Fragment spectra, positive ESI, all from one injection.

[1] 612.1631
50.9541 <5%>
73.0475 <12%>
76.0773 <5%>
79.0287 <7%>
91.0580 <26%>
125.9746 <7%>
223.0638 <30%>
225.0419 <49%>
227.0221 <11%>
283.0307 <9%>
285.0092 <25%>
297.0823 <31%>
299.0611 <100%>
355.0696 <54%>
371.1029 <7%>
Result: Likely siloxane background ion. Confidence 0.95. Elutes at 431 s.

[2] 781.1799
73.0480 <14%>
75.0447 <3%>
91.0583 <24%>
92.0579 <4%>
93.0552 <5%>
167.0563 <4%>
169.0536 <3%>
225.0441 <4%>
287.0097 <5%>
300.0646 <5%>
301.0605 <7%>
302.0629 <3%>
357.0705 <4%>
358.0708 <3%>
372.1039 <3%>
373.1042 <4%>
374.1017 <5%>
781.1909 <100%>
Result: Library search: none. Formula: undetermined. Fragments with one fitting formula: 93.0552 C3H9O3+, 75.0447 C3H7O2+. Elutes at 439 s.

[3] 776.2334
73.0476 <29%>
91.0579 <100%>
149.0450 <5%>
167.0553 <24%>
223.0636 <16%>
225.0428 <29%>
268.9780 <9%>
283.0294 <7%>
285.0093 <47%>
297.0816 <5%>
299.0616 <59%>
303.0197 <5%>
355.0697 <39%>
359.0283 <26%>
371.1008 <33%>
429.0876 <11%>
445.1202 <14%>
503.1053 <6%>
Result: Likely siloxane background ion. Confidence 0.95. Elutes at 442 s.

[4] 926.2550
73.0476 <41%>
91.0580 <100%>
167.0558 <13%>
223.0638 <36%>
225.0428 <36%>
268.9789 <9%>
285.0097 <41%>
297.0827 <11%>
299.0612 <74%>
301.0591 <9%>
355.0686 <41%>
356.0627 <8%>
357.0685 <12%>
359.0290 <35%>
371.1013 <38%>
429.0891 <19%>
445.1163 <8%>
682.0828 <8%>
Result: Likely siloxane background ion. Confidence 0.95. Elutes at 443 s.

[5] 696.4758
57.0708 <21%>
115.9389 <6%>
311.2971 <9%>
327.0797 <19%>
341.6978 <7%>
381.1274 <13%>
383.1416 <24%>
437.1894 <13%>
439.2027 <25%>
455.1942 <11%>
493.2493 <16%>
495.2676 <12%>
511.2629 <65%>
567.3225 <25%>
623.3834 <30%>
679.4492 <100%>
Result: Ion formula probably C42H67NO5P+. Confidence 0.62. Elutes at 446 s.
Peak assignments: 57.0708 C4H9+; 311.2971 C20H39O2+; 383.1416 C22H24O4P+; 439.2027 C26H32O4P+; 495.2676 C30H40O4P+; 511.2629 C30H40O5P+ (loss of C12H27N); 567.3225 C34H48O5P+ (loss of C8H19N); 623.3834 C38H56O5P+ (loss of C4H11N); 679.4492 C42H64O5P+ (loss of NH3)

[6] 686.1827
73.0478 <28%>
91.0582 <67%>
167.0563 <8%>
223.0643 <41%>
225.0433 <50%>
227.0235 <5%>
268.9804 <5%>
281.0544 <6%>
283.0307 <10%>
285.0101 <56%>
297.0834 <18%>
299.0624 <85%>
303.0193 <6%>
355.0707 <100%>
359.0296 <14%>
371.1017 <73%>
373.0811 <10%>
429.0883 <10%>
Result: Likely siloxane background ion. Confidence 0.95. Elutes at 447 s.

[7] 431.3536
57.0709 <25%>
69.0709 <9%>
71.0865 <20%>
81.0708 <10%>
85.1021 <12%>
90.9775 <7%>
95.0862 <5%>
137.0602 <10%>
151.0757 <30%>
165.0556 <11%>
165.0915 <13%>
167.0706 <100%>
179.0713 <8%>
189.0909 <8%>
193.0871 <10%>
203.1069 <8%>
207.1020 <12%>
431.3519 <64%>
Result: Likely formula C28H46O3 ([M+H]+, ion C28H47O3+). Confidence 0.74. Elutes at 447 s.
Peak assignments: 57.0709 C4H9+; 69.0709 C5H9+; 71.0865 C5H11+; 81.0708 C6H9+; 85.1021 C6H13+; 95.0862 C7H11+; 137.0602 C8H9O2+; 151.0757 C9H11O2+; 165.0556 C9H9O3+; 165.0915 C10H13O2+; 167.0706 C9H11O3+; 179.0713 C10H11O3+; 189.0909 C12H13O2+; 193.0871 C11H13O3+; 203.1069 C13H15O2+; 207.1020 C12H15O3+; 431.3519 precursor
Ranked candidates for C28H46O3 [M+H]+: CC(=CCC1=C(O)C(C)=C(C)C(=O)C1=O)CCCC(C)CCCC(C)CCCC(C)C 25%; CC1=C(C)C2=C(CCC(C)(CCCC(C)CCCC(C)CCCC(C)C)O2)C(=O)C1=O 19%; 2-hexadecyl-2,7,8-trimethyl-3,4-dihydrochromene-5,6-dione, CCCCCCCCCCCCCCCCC1(C)CCC2=C(O1)C(C)=C(C)C(=O)C2=O 3%; not listed 53%

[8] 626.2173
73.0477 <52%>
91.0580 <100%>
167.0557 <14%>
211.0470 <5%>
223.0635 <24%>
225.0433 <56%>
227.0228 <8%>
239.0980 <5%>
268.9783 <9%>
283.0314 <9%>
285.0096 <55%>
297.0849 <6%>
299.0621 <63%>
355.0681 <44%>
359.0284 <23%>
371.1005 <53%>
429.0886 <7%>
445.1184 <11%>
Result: Likely siloxane background ion. Confidence 0.95. Elutes at 448 s.

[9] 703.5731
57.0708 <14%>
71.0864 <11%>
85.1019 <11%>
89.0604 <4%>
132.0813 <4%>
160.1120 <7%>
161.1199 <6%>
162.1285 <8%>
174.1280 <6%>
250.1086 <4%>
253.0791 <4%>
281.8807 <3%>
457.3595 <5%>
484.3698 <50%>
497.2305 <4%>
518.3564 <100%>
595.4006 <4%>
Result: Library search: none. Formula: undetermined. Fragments with one fitting formula: 162.1285 C11H16N+, 85.1019 C6H13+, 71.0864 C5H11+, 57.0708 C4H9+. Elutes at 449 s.

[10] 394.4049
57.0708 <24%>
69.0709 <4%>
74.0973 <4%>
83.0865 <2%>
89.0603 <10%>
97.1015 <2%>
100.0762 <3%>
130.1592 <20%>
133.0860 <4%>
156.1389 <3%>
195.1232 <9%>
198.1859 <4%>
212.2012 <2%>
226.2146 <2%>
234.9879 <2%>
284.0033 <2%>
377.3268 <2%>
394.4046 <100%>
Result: Ion formula probably C26H52NO+. Confidence 0.89. Elutes at 449 s.
Peak assignments: 57.0708 C4H9+; 69.0709 C5H9+; 74.0973 C4H12N+; 83.0865 C6H11+; 97.1015 C7H13+; 100.0762 C5H10NO+; 130.1592 C8H20N+; 156.1389 C9H18NO+; 198.1859 C12H24NO+ (loss of C14H28); 212.2012 C13H26NO+ (loss of C13H26); 394.4046 precursor
Ranked candidates for C26H51NO [M+H]+: N-octyloctadec-9-enamide, CCCCCCCCC=CCCCCCCCC(=O)NCCCCCCCC 16%; N,N-dibutyloctadec-9-enamide, CCCCCCCCC=CCCCCCCCC(=O)N(CCCC)CCCC 6%; N-butyldocos-13-enamide, CCCCCCCCC=CCCCCCCCCCCCC(=O)NCCCC 6%; not listed 72%

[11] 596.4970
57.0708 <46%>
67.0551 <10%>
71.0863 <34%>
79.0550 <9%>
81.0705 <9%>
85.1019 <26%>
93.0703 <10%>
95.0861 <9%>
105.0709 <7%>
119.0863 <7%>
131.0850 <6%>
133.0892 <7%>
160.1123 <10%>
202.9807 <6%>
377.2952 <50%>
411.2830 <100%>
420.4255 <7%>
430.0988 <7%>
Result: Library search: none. Formula: undetermined. Fragments with one fitting formula: 119.0863 C9H11+, 105.0709 C8H9+, 95.0861 C7H11+, 93.0703 C7H9+, 85.1019 C6H13+, 81.0705 C6H9+, 79.0550 C6H7+, 71.0863 C5H11+, 67.0551 C5H7+, 57.0708 C4H9+. Elutes at 451 s.

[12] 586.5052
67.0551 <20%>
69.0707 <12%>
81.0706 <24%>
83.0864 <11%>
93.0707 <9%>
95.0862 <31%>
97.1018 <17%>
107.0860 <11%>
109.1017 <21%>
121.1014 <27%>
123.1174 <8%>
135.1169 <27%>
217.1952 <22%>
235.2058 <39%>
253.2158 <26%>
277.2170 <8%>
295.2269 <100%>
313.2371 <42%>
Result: Ion formula probably C34H68NO6+. Confidence 0.53. Elutes at 451 s.
Peak assignments: 67.0551 C5H7+; 69.0707 C5H9+; 81.0706 C6H9+; 83.0864 C6H11+; 93.0707 C7H9+; 95.0862 C7H11+; 97.1018 C7H13+; 107.0860 C8H11+; 109.1017 C8H13+; 121.1014 C9H13+; 123.1174 C9H15+; 135.1169 C10H15+; 217.1952 C16H25+; 235.2058 C16H27O+; 253.2158 C16H29O2+; 277.2170 C18H29O2+; 295.2269 C18H31O3+; 313.2371 C18H33O4+

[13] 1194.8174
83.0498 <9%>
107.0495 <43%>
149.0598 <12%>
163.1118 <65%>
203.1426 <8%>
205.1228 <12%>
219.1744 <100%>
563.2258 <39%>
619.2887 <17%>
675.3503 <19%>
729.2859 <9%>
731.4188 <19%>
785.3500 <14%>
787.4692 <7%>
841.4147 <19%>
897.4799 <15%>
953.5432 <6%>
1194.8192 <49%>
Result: [M+NH4]+ of C73H108O12, probably Antioxidant 1010, CC(C)(C)c1cc(CCC(=O)OCC(COC(=O)CCc2cc(C(C)(C)C)c(O)c(C(C)(C)C)c2)(COC(=O)CCc2cc(C(C)(C)C)c(O)c(C(C)(C)C)c2)COC(=O)CCc2cc(C(C)(C)C)c(O)c(C(C)(C)C)c2)cc(C(C)(C)C)c1O. Confidence 0.84. Elutes at 455 s.
Peak assignments: 83.0498 C5H7O+; 107.0495 C7H7O+ hydroxybenzyl; 149.0598 C9H9O2+; 163.1118 C11H15O+; 203.1426 C14H19O+; 205.1228 C13H17O2+; 219.1744 C15H23O+ from *Cc1cc(C(C)(C)C)c(O)c(C(C)(C)C)c1; 675.3503 C40H51O9+; 731.4188 C44H59O9+; 785.3500 C45H53O12+; 787.4692 C44H67O12+; 841.4147 C49H61O12+; 897.4799 C53H69O12+; 953.5432 C57H77O12+; 1194.8192 precursor
Ranked candidates for C73H108O12 [M+NH4]+: Antioxidant 1010, CC(C)(C)c1cc(CCC(=O)OCC(COC(=O)CCc2cc(C(C)(C)C)c(O)c(C(C)(C)C)c2)(COC(=O)CCc2cc(C(C)(C)C)c(O)c(C(C)(C)C)c2)COC(=O)CCc2cc(C(C)(C)C)c(O)c(C(C)(C)C)c2)cc(C(C)(C)C)c1O 84%; not listed 16%

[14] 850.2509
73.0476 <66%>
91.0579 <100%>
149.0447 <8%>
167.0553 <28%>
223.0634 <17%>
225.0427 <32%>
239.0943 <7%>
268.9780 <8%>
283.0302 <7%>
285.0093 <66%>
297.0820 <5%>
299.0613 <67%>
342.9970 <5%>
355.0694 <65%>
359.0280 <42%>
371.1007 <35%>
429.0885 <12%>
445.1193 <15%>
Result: Likely siloxane background ion. Confidence 0.95. Elutes at 455 s.

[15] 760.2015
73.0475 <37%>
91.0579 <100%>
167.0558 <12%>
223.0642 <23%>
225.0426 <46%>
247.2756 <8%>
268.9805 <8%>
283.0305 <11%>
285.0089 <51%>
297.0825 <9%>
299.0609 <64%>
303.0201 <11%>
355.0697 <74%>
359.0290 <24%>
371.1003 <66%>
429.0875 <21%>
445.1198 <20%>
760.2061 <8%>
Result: Likely siloxane background ion. Confidence 0.95. Elutes at 464 s.

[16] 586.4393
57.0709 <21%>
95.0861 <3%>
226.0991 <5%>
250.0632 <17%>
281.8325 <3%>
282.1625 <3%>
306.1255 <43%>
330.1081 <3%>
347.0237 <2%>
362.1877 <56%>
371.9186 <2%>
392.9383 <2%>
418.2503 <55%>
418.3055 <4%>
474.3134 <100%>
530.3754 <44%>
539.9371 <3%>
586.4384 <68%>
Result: Likely formula C36H60NO3P ([M+H]+, ion C36H61NO3P+). Likely class: Benzene and substituted derivatives. Confidence 0.81. Elutes at 464 s.
Peak assignments: 57.0709 C4H9+; 250.0632 C12H13NO3P+; 306.1255 C16H21NO3P+; 362.1877 C20H29NO3P+; 418.2503 C24H37NO3P+ (loss of C12H24); 474.3134 C28H45NO3P+ (loss of C8H16); 530.3754 C32H53NO3P+ (loss of C4H8); 586.4384 precursor
Ranked candidates for C36H60NO3P [M+H]+: CCCCN(CCCC)P(=O)(Oc1ccc(C(C)(C)C)cc1C(C)(C)C)Oc1ccc(C(C)(C)C)cc1C(C)(C)C (in silico) 11%; CC(C)(C)c1cc(C(C)(C)C)c(OP(N)(=O)Oc2c(C(C)(C)C)cc(C(C)(C)C)cc2C(C)(C)C)c(C(C)(C)C)c1 (in silico) 3%; not listed 86%

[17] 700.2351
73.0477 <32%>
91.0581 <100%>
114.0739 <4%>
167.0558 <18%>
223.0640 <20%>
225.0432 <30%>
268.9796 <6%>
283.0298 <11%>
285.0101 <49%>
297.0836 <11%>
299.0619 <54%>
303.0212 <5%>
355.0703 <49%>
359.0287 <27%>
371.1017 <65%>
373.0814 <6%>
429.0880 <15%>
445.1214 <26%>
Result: Likely siloxane background ion. Confidence 0.95. Elutes at 467 s.

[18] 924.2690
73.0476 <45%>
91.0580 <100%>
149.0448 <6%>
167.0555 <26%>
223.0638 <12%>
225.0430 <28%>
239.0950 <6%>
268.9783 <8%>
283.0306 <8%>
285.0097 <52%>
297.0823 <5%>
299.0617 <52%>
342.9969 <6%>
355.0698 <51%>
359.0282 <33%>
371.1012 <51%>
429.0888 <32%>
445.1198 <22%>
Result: Likely siloxane background ion. Confidence 0.95. Elutes at 470 s.

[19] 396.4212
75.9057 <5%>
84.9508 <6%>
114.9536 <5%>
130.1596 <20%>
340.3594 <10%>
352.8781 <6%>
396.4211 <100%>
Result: Ion formula probably C26H54NO+. Confidence 0.82. Elutes at 472 s.
Peak assignments: 130.1596 C8H20N+; 340.3594 C22H46NO+ (loss of C4H8); 396.4211 precursor
Ranked candidates for C26H53NO [M+H]+: N,N-dibutyloctadecanamide, CCCCCCCCCCCCCCCCCC(=O)N(CCCC)CCCC 44%; N,N-bis(2-methylpropyl)octadecanamide, CCCCCCCCCCCCCCCCCC(=O)N(CC(C)C)CC(C)C 5%; 16-methyl-N-octylheptadecanamide, CCCCCCCCNC(=O)CCCCCCCCCCCCCCC(C)C 3%; not listed 48%

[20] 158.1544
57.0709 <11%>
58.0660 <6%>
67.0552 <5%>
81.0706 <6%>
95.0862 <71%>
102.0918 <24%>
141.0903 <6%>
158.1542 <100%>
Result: Likely formula C9H19NO ([M+H]+, ion C9H20NO+). Confidence 0.86. Elutes at 472 s.
Peak assignments: 57.0709 C4H9+ (loss of C5H11NO); 58.0660 C3H8N+ (loss of C6H12O); 67.0552 C5H7+ (loss of C4H13NO); 81.0706 C6H9+ (loss of C3H11NO); 95.0862 C7H11+ (loss of C2H9NO); 102.0918 C5H12NO+ (loss of C4H8); 158.1542 precursor

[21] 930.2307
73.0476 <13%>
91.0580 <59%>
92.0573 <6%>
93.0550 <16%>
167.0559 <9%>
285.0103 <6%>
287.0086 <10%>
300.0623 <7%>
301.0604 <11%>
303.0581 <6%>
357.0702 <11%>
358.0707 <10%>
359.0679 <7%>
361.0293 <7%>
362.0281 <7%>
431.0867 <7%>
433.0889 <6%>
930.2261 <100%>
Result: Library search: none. Formula: undetermined. Fragments with one fitting formula: 93.0550 C3H9O3+. Elutes at 473 s.

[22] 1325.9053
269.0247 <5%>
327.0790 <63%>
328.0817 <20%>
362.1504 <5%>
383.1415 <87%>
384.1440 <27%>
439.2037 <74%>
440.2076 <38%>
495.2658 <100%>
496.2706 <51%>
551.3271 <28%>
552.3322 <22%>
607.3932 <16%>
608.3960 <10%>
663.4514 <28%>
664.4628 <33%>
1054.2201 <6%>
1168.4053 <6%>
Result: [2M+H]+ of C42H63O4P, probably Tris(2,4-di-tert-butylphenyl)phosphate, CC(C)(C)c1ccc(OP(=O)(Oc2ccc(C(C)(C)C)cc2C(C)(C)C)Oc2ccc(C(C)(C)C)cc2C(C)(C)C)c(C(C)(C)C)c1. This ion alone may not settle the call. Confidence 0.74. Elutes at 485 s.

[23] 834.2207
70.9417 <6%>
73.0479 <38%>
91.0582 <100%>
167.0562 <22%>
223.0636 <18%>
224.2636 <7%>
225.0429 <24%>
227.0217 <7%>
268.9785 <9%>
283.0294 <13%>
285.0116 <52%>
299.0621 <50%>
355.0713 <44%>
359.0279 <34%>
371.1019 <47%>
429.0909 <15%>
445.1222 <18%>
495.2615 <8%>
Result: Likely siloxane background ion. Confidence 0.95. Elutes at 488 s.

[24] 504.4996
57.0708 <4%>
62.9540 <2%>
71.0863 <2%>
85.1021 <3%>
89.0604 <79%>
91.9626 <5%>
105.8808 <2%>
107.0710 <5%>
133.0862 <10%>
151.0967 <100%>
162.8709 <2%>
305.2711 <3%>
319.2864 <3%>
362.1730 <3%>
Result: Likely formula C30H62O4 ([M+NH4]+, ion C30H66NO4+). Likely class: Organooxygen compounds. Confidence 0.83. Elutes at 493 s.
Peak assignments: 107.0710 C4H11O3+; 151.0967 C6H15O4+
Ranked candidates for C30H62O4 [M+NH4]+: 2-[2-(2-tetracosoxyethoxy)ethoxy]ethanol, CCCCCCCCCCCCCCCCCCCCCCCCOCCOCCOCCO 45%; 1-[2-[2-(2-dodecoxyethoxy)ethoxy]ethoxy]dodecane, CCCCCCCCCCCCOCCOCCOCCOCCCCCCCCCCCC 17%; not listed 38%

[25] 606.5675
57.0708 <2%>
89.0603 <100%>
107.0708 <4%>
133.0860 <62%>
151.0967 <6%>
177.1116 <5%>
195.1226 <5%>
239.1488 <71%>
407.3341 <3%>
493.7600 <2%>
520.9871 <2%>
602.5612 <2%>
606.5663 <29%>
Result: Ion formula probably C35H76NO6+. Confidence 0.67. Elutes at 495 s.
Peak assignments: 107.0708 C4H11O3+; 151.0967 C6H15O4+; 195.1226 C8H19O5+; 239.1488 C10H23O6+; 606.5663 precursor
Ranked candidates for C35H72O6 [M+NH4]+: CCCCCCCCCCCCCCCCCCCCCCCCCOCCOCCOCCOCCOCCO (in silico) 17%; not listed 83%

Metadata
Acquired on: LTQ Orbitrap
Preparation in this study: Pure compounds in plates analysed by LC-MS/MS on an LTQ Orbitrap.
This injection: material: pure plant-derived natural compounds; run type: standard; method: LTQ Orbitrap, LC-MS/MS
Study: MSMS-Chooser-[PF076-STDS-01]
